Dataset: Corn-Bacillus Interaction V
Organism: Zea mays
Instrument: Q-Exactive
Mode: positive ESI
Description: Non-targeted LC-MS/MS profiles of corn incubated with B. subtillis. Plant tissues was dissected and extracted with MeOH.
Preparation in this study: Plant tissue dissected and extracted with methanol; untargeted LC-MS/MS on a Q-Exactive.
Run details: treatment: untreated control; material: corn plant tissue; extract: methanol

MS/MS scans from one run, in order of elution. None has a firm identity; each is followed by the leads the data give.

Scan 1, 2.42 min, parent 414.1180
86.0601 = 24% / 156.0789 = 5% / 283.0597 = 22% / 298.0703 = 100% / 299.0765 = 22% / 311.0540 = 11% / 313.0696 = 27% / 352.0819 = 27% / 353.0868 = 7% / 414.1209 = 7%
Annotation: Best ion formula, uncertain: C21H20NO8+. Estimated probability 0.51.
Annotated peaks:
  86.0601 C4H8NO+
  283.0597 C16H11O5+
  298.0703 C16H12NO5+
  311.0540 C17H11O6+
  313.0696 C17H13O6+
  352.0819 C19H14NO6+
  414.1209 precursor

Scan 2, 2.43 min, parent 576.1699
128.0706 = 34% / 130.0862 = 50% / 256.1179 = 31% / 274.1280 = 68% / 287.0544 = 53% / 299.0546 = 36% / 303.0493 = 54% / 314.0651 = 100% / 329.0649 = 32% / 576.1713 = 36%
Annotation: Best ion formula, uncertain: C27H30NO13+. This scan alone may not settle the call. Estimated probability 0.68.
Annotated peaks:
  128.0706 C6H10NO2+
  130.0862 C6H12NO2+
  256.1179 C12H18NO5+
  274.1280 C12H20NO6+
  287.0544 C15H11O6+
  299.0546 C16H11O6+
  303.0493 C15H11O7+
  314.0651 C16H12NO6+
  329.0649 C17H13O7+
  576.1713 precursor

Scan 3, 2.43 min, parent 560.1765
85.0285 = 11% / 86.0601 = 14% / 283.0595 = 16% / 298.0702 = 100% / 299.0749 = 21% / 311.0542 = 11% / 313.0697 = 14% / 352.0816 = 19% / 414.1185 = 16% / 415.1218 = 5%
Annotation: Ion C27H30NO12+, likely [M+H]+ of C27H29NO12; structure open. Estimated probability 0.80.
Annotated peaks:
  85.0285 C4H5O2+
  86.0601 C4H8NO+
  283.0595 C16H11O5+
  298.0702 C16H12NO5+
  311.0542 C17H11O6+
  313.0697 C17H13O6+
  352.0816 C19H14NO6+
  414.1185 C21H20NO8+
